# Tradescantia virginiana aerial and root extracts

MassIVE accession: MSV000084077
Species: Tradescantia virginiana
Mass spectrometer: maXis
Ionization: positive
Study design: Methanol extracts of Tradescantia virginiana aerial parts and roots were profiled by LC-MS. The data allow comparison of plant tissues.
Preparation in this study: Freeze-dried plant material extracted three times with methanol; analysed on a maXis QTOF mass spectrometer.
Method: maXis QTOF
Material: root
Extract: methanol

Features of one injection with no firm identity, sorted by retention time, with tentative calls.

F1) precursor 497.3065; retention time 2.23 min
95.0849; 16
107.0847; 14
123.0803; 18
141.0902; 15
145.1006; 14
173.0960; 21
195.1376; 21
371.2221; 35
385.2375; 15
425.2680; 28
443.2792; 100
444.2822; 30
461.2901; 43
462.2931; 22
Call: [M+H]+ of C27H44O8; a weak lead is CC(O)(CO)CCC(O)C(C)(O)C1CCC2(O)C3=C(CCC12C)C1(C)CC(O)C(O)CC1C(=O)C3 or something close to it.
Fragment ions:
  95.0849 = C7H11+
  107.0847 = C8H11+
  123.0803 = C8H11O+
  141.0902 = C8H13O2+
  145.1006 = C11H13+
  173.0960 = C12H13O+
  195.1376 = C12H19O2+
  385.2375 = C24H33O4+ (C3H12O4 lost)
  425.2680 = C27H37O4+ (H8O4 lost)
  443.2792 = C27H39O5+ (3 H2O lost)
  461.2901 = C27H41O6+ (2 H2O lost)
Candidates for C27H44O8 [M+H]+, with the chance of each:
  CC(O)(CO)CCC(O)C(C)(O)C1CCC2(O)C3=C(CCC12C)C1(C)CC(O)C(O)CC1C(=O)C3 0.11
  not listed 0.89

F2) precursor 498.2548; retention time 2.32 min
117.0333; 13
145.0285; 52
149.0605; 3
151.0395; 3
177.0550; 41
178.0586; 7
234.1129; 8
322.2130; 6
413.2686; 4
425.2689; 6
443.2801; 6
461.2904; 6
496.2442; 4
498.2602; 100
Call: [M+H]+ of C27H35N3O6; a weak lead is Di-feruloyl-spermidine, COc1cc(C=CC(=O)NCCCCNCCCNC(=O)C=Cc2ccc(O)c(OC)c2)ccc1O or something close to it.
Fragment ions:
  117.0333 = C8H5O+
  145.0285 = C9H5O2+
  149.0605 = C9H9O2+
  151.0395 = C8H7O3+
  177.0550 = C10H9O3+
  234.1129 = C13H16NO3+
  322.2130 = C17H28N3O3+ (C10H8O3 lost)
  498.2602 = precursor

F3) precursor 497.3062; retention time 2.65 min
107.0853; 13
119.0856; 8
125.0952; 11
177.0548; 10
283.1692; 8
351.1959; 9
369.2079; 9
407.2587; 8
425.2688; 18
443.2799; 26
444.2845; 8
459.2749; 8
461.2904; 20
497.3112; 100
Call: Best ion formula, uncertain: C27H45O8+.
Fragment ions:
  107.0853 = C8H11+
  119.0856 = C9H11+
  125.0952 = C8H13O+
  177.0548 = C10H9O3+
  407.2587 = C27H35O3+ (H10O5 lost)
  425.2688 = C27H37O4+ (H8O4 lost)
  443.2799 = C27H39O5+ (3 H2O lost)
  461.2904 = C27H41O6+ (2 H2O lost)
  497.3112 = precursor
Candidates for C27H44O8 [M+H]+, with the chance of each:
  Turkesterone, CC(C)(O)CCC(O)C(C)(O)C1CCC2(O)C3=CC(=O)C4CC(O)C(O)CC4(C)C3C(O)CC12C 0.16
  CC(O)(CO)CCC(O)C(C)(O)C1CCC2(O)C3=C(CCC12C)C1(C)CC(O)C(O)CC1C(=O)C3 0.05
  CC(C)(O)CCC(O)C(C)(O)C1CCC2(O)C3=CC(=O)C4(O)CC(O)C(O)CC4(C)C3CCC12C 0.04
  Malacosterone, CC(C)(O)CCC(O)C(C)(O)C1C(O)CC2(O)C3=CC(=O)C4CC(O)C(O)CC4(C)C3CCC12C 0.03
  not listed 0.72

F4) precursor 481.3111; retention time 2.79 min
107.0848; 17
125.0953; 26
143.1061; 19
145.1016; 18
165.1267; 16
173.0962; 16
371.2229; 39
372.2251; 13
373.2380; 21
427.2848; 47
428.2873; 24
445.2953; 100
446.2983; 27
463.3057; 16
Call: [M+H]+ of C27H44O7, probably Ecdysterone, CC(C)(O)CCC(O)C(C)(O)C1CCC2(O)C3=CC(=O)C4CC(O)C(O)CC4(C)C3CCC12C. Likely class: Steroids and steroid derivatives. A better scan would help confirm this.
Fragment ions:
  107.0848 = C8H11+
  125.0953 = C8H13O+
  143.1061 = C8H15O2+
  145.1016 = C11H13+
  165.1267 = C11H17O+
  173.0962 = C12H13O+
  427.2848 = C27H39O4+ (3 H2O lost)
  445.2953 = C27H41O5+ (2 H2O lost)
  463.3057 = C27H43O6+ (H2O lost)
Candidates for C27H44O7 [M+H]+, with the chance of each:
  Ecdysterone, CC(C)(O)CCC(O)C(C)(O)C1CCC2(O)C3=CC(=O)C4CC(O)C(O)CC4(C)C3CCC12C 0.72
  CC(C)(O)CCC(O)C(C)(O)C1CCC(=O)C23CC(=O)C4CC(O)C(O)CC4(C)C2CCC13C 0.03
  not listed 0.25

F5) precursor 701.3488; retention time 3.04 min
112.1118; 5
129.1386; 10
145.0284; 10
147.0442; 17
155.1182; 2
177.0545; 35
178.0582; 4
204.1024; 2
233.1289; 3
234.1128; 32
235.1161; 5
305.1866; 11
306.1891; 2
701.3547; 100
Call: Tentatively COc1cc(C=CC(=O)NCCCNCCCCN(CCCNC(=O)C=Cc2ccc(O)c(OC)c2)C(=O)C=Cc2ccc(O)cc2)ccc1O (C39H48N4O8, [M+H]+). Likely class: Cinnamic acids and derivatives.
Fragment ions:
  112.1118 = C7H14N+
  129.1386 = C7H17N2+
  145.0284 = C9H5O2+
  147.0442 = C9H7O2+
  155.1182 = C8H15N2O+
  177.0545 = C10H9O3+
  204.1024 = C12H14NO2+
  233.1289 = C13H17N2O2+
  234.1128 = C13H16NO3+
  305.1866 = C17H25N2O3+
  701.3547 = precursor
Candidates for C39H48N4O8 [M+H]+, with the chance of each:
  COc1cc(C=CC(=O)NCCCNCCCCN(CCCNC(=O)C=Cc2ccc(O)c(OC)c2)C(=O)C=Cc2ccc(O)cc2)ccc1O 0.56
  not listed 0.44

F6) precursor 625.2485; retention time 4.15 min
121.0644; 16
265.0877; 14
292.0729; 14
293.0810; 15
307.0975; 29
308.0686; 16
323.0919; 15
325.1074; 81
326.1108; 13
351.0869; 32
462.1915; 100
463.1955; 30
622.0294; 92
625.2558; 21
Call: Tentatively Grossamide or its isomer, COc1cc(C2Oc3c(OC)cc(C=CC(=O)NCCc4ccc(O)cc4)cc3C2C(=O)NCCc2ccc(O)cc2)ccc1O (C36H36N2O8, [M+H]+). A better scan would help confirm this.
Fragment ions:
  121.0644 = C8H9O+
  265.0877 = C20H11N+•
  292.0729 = C18H12O4+•
  293.0810 = C18H13O4+
  307.0975 = C19H15O4+
  308.0686 = C18H12O5+•
  323.0919 = C19H15O5+
  325.1074 = C19H17O5+
  351.0869 = C20H15O6+
  462.1915 = C27H28NO6+ (C9H9NO2 lost)
  625.2558 = precursor
Candidates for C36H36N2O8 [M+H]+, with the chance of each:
  Grossamide or its isomer, COc1cc(C2Oc3c(OC)cc(C=CC(=O)NCCc4ccc(O)cc4)cc3C2C(=O)NCCc2ccc(O)cc2)ccc1O 0.52
  Cannabisin D, COc1cc(C2c3cc(O)c(OC)cc3C=C(C(=O)NCCc3ccc(O)cc3)C2C(=O)NCCc2ccc(O)cc2)ccc1O 0.03
  COc1cc(C=C(Oc2ccc(C=CC(=O)NCCc3ccc(O)cc3)cc2OC)C(=O)NCCc2ccc(O)cc2)ccc1O 0.03
  COc1cc(C=C(C(=O)NCCc2ccc(O)cc2)C(=Cc2ccc(O)c(OC)c2)C(=O)NCCc2ccc(O)cc2)ccc1O 0.03
  not listed 0.39

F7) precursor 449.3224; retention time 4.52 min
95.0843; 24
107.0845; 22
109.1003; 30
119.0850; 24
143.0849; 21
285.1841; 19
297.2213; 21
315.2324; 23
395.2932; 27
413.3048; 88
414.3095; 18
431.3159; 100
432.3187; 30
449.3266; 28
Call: Best ion formula, uncertain: C27H45O5+.
Fragment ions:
  107.0845 = C8H11+
  109.1003 = C8H13+
  119.0850 = C9H11+
  143.0849 = C11H11+
  315.2324 = C21H31O2+ (C6H14O3 lost)
  413.3048 = C27H41O3+ (2 H2O lost)
  431.3159 = C27H43O4+ (H2O lost)
  449.3266 = precursor

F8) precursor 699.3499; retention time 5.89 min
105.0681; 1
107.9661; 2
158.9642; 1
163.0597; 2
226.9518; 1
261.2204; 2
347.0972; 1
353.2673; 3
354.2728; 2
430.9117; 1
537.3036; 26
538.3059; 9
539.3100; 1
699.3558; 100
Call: Best ion formula, uncertain: C33H56NaO14+.
Fragment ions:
  163.0597 = C6H11O5+
  261.2204 = C18H29O+
  353.2673 = C19H38NaO4+
  537.3036 = C27H46NaO9+ (C6H10O5 lost)
  699.3558 = precursor
